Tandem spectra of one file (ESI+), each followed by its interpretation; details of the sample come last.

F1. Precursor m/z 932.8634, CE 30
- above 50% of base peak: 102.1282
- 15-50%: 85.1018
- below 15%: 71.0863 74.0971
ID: Best ion formula, uncertain: C59H114NO6+. Estimated probability 0.80. It comes off at 28.1 min.
Fragment ions: 85.1018 = C6H13+

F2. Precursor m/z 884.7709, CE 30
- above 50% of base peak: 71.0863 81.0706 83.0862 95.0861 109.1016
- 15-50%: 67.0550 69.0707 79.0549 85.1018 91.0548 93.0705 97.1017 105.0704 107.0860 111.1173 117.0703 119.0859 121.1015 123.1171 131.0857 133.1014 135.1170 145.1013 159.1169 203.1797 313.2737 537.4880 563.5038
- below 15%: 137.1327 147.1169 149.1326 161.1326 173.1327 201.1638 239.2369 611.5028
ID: Ion C56H102NO6+, likely [M+NH4]+ of C56H98O6; structure open. Likely class: Glycerolipids. Estimated probability 0.99. It comes off at 27.9 min.
Fragment ions: 67.0550 = C5H7+ | 69.0707 = C5H9+ | 71.0863 = C5H11+ | 79.0549 = C6H7+ | 81.0706 = C6H9+ | 83.0862 = C6H11+ | 85.1018 = C6H13+ | 91.0548 = C7H7+ | 93.0705 = C7H9+ | 95.0861 = C7H11+ | 97.1017 = C7H13+ | 105.0704 = C8H9+ | 107.0860 = C8H11+ | 109.1016 = C8H13+ | 111.1173 = C8H15+ | 117.0703 = C9H9+ | 119.0859 = C9H11+ | 121.1015 = C9H13+ | 123.1171 = C9H15+ | 131.0857 = C10H11+ | 133.1014 = C10H13+ | 135.1170 = C10H15+ | 137.1327 = C10H17+ | 145.1013 = C11H13+ | 147.1169 = C11H15+ | 149.1326 = C11H17+ | 159.1169 = C12H15+ | 161.1326 = C12H17+ | 173.1327 = C13H17+ | 201.1638 = C15H21+ | 203.1797 = C15H23+ | 239.2369 = C16H31O+ | 313.2737 = C19H37O3+ | 537.4880 = C34H65O4+ | 563.5038 = C36H67O4+ | 611.5028 = C40H67O4+

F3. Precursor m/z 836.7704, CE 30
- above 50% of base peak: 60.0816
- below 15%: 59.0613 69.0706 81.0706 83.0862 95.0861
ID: Best ion formula, uncertain: C52H102NO6+. This scan alone may not settle the call. Estimated probability 0.79. It comes off at 27.8 min.
Fragment ions: 60.0816 = C3H10N+

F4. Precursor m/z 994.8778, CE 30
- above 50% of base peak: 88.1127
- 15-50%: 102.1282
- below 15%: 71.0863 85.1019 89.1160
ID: Best ion formula, uncertain: C64H116NO6+. This scan alone may not settle the call. Estimated probability 0.73. It comes off at 27.9 min.

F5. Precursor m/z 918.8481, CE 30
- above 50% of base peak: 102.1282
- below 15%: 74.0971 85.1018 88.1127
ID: Best ion formula, uncertain: C58H112NO6+. Likely class: Glycerolipids. Estimated probability 0.88. It comes off at 28.0 min.
Fragment ions: 85.1018 = C6H13+

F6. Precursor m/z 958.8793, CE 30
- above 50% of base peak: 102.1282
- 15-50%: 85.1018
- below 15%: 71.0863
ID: Best ion formula, uncertain: C61H116NO6+. Estimated probability 0.81. It comes off at 28.0 min.
Fragment ions: 85.1018 = C6H13+

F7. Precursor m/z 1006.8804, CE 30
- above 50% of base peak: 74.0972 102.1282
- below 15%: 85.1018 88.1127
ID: Best ion formula, uncertain: C65H116NO6+. Estimated probability 0.79. It comes off at 27.9 min.
Fragment ions: 85.1018 = C6H13+

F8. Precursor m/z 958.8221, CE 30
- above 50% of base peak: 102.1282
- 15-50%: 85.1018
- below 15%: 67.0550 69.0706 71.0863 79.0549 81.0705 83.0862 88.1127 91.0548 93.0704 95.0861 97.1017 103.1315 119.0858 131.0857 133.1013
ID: Best ion formula, uncertain: C63H108NO5+. Another ion of the same compound would help confirm this. Estimated probability 0.75. The spectrum may be mixed. It comes off at 28.0 min.
Fragment ions: 71.0863 = C5H11+ | 85.1018 = C6H13+ | 102.1282 = C6H16N+

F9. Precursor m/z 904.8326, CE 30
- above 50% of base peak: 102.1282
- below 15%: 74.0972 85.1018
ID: Best ion formula, uncertain: C57H110NO6+. Estimated probability 0.86. It comes off at 27.7 min.
Fragment ions: 85.1018 = C6H13+

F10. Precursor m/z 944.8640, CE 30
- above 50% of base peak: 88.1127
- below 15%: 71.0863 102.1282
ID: Best ion formula, uncertain: C60H114NO6+. Estimated probability 0.84. It comes off at 28.1 min.

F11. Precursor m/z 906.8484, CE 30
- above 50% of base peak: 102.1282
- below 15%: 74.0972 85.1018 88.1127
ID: Best ion formula, uncertain: C57H112NO6+. Likely class: Glycerolipids. Estimated probability 0.86. It comes off at 28.2 min.
Fragment ions: 85.1018 = C6H13+

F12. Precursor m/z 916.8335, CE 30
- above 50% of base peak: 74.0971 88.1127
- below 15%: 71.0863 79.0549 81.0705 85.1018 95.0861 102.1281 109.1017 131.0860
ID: Composition C58H110NO6+; not identified further. This scan alone may not settle the call. Estimated probability 0.91. It comes off at 28.0 min.
Fragment ions: 71.0863 = C5H11+ | 85.1018 = C6H13+

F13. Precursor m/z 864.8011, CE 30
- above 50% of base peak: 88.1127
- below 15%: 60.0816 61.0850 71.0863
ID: Best ion formula, uncertain: C54H106NO6+. Estimated probability 0.79. It comes off at 27.8 min.
Fragment ions: 71.0863 = C5H11+

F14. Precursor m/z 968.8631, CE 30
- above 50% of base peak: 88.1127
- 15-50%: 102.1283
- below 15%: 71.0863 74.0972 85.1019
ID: Best ion formula, uncertain: C62H114NO6+. Estimated probability 0.72. It comes off at 27.7 min.
Fragment ions: 71.0863 = C5H11+

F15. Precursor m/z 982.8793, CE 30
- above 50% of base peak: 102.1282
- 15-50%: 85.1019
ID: Composition C63H116NO6+; not identified further. Likely class: Glycerolipids. This scan alone may not settle the call. Estimated probability 0.91. It comes off at 27.8 min.
Fragment ions: 85.1019 = C6H13+

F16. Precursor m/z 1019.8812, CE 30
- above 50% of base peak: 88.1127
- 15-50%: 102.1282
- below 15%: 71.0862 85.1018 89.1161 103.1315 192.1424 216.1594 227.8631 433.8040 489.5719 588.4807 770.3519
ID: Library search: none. No formula scored well. Small ions: 102.1282 C6H16N+, 88.1127 C5H14N+. It comes off at 27.7 min.

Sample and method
Sample origin: Homo sapiens
Mass spectrometer: Thermo Q Exactive Orbitrap
Preparation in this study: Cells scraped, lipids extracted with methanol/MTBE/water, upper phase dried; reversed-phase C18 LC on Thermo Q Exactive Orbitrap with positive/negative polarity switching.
Strain: MiaPaCa-2
Material: pancreatic cancer cells
Extract: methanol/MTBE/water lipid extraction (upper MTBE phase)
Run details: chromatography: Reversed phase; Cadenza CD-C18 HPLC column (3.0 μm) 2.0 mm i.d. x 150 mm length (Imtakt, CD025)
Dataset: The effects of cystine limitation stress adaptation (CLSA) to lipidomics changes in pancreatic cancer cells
